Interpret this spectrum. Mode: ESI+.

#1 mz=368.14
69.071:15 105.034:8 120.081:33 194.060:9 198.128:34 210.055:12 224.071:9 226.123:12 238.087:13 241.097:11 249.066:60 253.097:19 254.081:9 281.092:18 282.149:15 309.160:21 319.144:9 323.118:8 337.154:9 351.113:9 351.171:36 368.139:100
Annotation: Reads as metal adduct ion. (p = 0.51). RT = 2465 s

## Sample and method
Source: Aspergillus terreus
MS platform: Q Exactive
Data set: FAC-MS A terreus
